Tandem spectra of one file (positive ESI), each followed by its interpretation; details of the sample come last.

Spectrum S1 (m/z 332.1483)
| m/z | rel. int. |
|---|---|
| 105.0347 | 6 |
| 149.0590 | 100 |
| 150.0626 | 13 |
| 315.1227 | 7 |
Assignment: Composition C18H22NO5+; not identified further. A better scan would help confirm this. (p = 0.91). Eluted at 5.5 min.
Annotated peaks: 149.0590 = C9H9O2+ loss of C9H13NO3 | 315.1227 = C18H19O5+ loss of NH3

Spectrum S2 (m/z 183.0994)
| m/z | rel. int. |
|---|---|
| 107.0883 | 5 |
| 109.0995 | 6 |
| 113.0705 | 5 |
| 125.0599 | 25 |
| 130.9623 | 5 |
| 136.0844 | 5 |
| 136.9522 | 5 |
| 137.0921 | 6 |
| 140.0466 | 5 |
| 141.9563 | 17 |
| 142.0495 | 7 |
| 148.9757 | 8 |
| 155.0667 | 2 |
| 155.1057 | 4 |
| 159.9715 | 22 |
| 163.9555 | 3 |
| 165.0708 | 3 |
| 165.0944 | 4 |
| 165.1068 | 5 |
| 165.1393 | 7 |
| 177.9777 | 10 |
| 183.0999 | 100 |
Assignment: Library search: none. No formula scored well. Losses from the precursor: CO to 155.1057, C2H2O3 to 109.0995. Small ions: 113.0705 C5H9N2O+. Eluted at 5.5 min.

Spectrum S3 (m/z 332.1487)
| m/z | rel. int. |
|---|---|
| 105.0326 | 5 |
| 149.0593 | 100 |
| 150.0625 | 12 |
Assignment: Best ion formula, uncertain: C18H22NO5+. A better scan would help confirm this. (p = 0.85). Eluted at 5.5 min.
Annotated peaks: 105.0326 = C7H5O+ | 149.0593 = C9H9O2+ loss of C9H13NO3

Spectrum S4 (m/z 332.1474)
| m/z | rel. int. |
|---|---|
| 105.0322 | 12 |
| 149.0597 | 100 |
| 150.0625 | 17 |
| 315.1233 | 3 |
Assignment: Best ion formula, uncertain: C18H22NO5+. A better scan would help confirm this. (p = 0.85). Eluted at 5.5 min.
Annotated peaks: 105.0322 = C7H5O+ | 149.0597 = C9H9O2+ loss of C9H13NO3

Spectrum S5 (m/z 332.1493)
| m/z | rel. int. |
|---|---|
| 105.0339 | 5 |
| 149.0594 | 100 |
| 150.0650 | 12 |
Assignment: Best ion formula, uncertain: C18H22NO5+. A better scan would help confirm this. (p = 0.88). Eluted at 5.5 min.
Annotated peaks: 105.0339 = C7H5O+ | 149.0594 = C9H9O2+ loss of C9H13NO3

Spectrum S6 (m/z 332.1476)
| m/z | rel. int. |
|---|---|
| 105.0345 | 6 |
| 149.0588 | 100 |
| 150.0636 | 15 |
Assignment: Best ion formula, uncertain: C18H22NO5+. A better scan would help confirm this. (p = 0.83). Eluted at 5.6 min.
Annotated peaks: 105.0345 = C7H5O+ | 149.0588 = C9H9O2+ loss of C9H13NO3

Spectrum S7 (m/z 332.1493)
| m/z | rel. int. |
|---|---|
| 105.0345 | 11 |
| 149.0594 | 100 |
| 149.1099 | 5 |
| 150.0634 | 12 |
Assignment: Best ion formula, uncertain: C18H22NO5+. A better scan would help confirm this. (p = 0.85). Eluted at 5.6 min.
Annotated peaks: 105.0345 = C7H5O+ | 149.0594 = C9H9O2+ loss of C9H13NO3

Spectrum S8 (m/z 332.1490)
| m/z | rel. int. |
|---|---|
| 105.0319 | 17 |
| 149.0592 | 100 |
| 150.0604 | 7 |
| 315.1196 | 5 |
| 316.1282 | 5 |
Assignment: Best ion formula, uncertain: C18H22NO5+. A better scan would help confirm this. (p = 0.87). Eluted at 5.6 min.
Annotated peaks: 149.0592 = C9H9O2+ loss of C9H13NO3

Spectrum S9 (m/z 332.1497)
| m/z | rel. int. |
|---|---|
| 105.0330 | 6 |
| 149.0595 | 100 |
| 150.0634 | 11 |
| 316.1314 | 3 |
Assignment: [M+NH4]+ of C18H18O5; probably Diethylene glycol dibenzoate, O=C(OCCOCCOC(=O)c1ccccc1)c1ccccc1 or a near isomer. Class: Benzene and substituted derivatives. (p = 0.89). Eluted at 5.6 min.
Structure candidates for C18H18O5 [M+NH4]+, most likely first: 49% Diethylene glycol dibenzoate, O=C(OCCOCCOC(=O)c1ccccc1)c1ccccc1 | 51% other
Annotated peaks: 105.0330 = C7H5O+ | 149.0595 = C9H9O2+ loss of C9H13NO3

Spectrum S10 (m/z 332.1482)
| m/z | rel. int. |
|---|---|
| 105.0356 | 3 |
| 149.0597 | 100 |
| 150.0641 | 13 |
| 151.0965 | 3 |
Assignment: [M+NH4]+ of C18H18O5; probably Diethylene glycol dibenzoate, O=C(OCCOCCOC(=O)c1ccccc1)c1ccccc1 or a near isomer. Class: Benzene and substituted derivatives. (p = 0.88). Eluted at 5.7 min.
Structure candidates for C18H18O5 [M+NH4]+, most likely first: 48% Diethylene glycol dibenzoate, O=C(OCCOCCOC(=O)c1ccccc1)c1ccccc1 | 52% other
Annotated peaks: 149.0597 = C9H9O2+ loss of C9H13NO3

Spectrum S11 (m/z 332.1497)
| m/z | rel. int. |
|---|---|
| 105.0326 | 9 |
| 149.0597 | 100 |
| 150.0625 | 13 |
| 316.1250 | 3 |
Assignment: [M+NH4]+ of C18H18O5; probably Diethylene glycol dibenzoate, O=C(OCCOCCOC(=O)c1ccccc1)c1ccccc1 or a near isomer. Class: Benzene and substituted derivatives. (p = 0.89). Eluted at 5.7 min.
Structure candidates for C18H18O5 [M+NH4]+, most likely first: 49% Diethylene glycol dibenzoate, O=C(OCCOCCOC(=O)c1ccccc1)c1ccccc1 | 51% other
Annotated peaks: 105.0326 = C7H5O+ | 149.0597 = C9H9O2+ loss of C9H13NO3

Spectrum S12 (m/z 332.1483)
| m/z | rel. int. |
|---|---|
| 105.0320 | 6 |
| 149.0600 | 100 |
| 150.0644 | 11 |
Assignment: Composition C18H22NO5+; not identified further. A better scan would help confirm this. (p = 0.90). Eluted at 5.7 min.
Annotated peaks: 149.0600 = C9H9O2+ loss of C9H13NO3

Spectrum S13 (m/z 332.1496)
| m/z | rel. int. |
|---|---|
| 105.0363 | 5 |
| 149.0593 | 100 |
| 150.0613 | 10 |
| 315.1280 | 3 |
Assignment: Composition C18H22NO5+; not identified further. A better scan would help confirm this. (p = 0.91). Eluted at 5.8 min.
Annotated peaks: 149.0593 = C9H9O2+ loss of C9H13NO3

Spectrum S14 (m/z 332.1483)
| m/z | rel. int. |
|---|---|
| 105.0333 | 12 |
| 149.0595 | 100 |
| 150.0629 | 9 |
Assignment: Composition C18H22NO5+; not identified further. A better scan would help confirm this. (p = 0.92). Eluted at 5.9 min.
Annotated peaks: 105.0333 = C7H5O+ | 149.0595 = C9H9O2+ loss of C9H13NO3

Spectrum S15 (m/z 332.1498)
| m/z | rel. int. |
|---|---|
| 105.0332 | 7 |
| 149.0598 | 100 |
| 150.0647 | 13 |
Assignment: [M+NH4]+ of C18H18O5; probably Diethylene glycol dibenzoate, O=C(OCCOCCOC(=O)c1ccccc1)c1ccccc1 or a near isomer. Class: Benzene and substituted derivatives. (p = 0.89). Eluted at 6.0 min.
Structure candidates for C18H18O5 [M+NH4]+, most likely first: 48% Diethylene glycol dibenzoate, O=C(OCCOCCOC(=O)c1ccccc1)c1ccccc1 | 52% other
Annotated peaks: 105.0332 = C7H5O+ | 149.0598 = C9H9O2+ loss of C9H13NO3

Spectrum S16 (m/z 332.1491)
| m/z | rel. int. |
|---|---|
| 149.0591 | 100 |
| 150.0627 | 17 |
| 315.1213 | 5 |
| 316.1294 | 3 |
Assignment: [M+NH4]+ of C18H18O5; probably Diethylene glycol dibenzoate, O=C(OCCOCCOC(=O)c1ccccc1)c1ccccc1 or a near isomer. Class: Benzene and substituted derivatives. (p = 0.86). Eluted at 6.0 min.
Structure candidates for C18H18O5 [M+NH4]+, most likely first: 47% Diethylene glycol dibenzoate, O=C(OCCOCCOC(=O)c1ccccc1)c1ccccc1 | 53% other
Annotated peaks: 149.0591 = C9H9O2+ loss of C9H13NO3 | 315.1213 = C18H19O5+ loss of NH3

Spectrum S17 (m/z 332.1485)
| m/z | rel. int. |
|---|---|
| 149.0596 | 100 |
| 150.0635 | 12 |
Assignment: [M+NH4]+ of C18H18O5, probably Diethylene glycol dibenzoate, O=C(OCCOCCOC(=O)c1ccccc1)c1ccccc1. A better scan would help confirm this. (p = 0.73). Eluted at 6.0 min.
Structure candidates for C18H18O5 [M+NH4]+, most likely first: 73% Diethylene glycol dibenzoate, O=C(OCCOCCOC(=O)c1ccccc1)c1ccccc1 | 27% other
Annotated peaks: 149.0596 = C9H9O2+ (*CCOC(=O)c1ccccc1)

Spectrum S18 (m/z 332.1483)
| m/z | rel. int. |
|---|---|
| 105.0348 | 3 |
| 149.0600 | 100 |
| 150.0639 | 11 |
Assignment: [M+NH4]+ of C18H18O5, probably Diethylene glycol dibenzoate, O=C(OCCOCCOC(=O)c1ccccc1)c1ccccc1. A better scan would help confirm this. (p = 0.73). Eluted at 6.0 min.
Structure candidates for C18H18O5 [M+NH4]+, most likely first: 73% Diethylene glycol dibenzoate, O=C(OCCOCCOC(=O)c1ccccc1)c1ccccc1 | 27% other
Annotated peaks: 149.0600 = C9H9O2+ (*CCOC(=O)c1ccccc1)

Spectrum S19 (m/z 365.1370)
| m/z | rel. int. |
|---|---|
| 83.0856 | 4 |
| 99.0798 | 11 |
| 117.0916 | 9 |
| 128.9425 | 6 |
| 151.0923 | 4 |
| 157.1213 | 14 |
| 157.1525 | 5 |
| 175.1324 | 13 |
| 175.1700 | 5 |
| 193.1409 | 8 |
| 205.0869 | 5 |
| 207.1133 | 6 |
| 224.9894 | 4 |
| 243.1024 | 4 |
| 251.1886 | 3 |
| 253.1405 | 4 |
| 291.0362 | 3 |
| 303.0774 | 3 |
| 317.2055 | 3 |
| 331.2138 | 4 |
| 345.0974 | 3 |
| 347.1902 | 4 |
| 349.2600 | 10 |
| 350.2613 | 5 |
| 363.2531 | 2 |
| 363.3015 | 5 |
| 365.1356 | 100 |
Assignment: Best ion formula, uncertain: C20H22NaO5+. Another ion of the same compound would help confirm this. Eluted at 6.0 min.

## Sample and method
Acquired on: maXis
Sample: run type: blank
Dataset: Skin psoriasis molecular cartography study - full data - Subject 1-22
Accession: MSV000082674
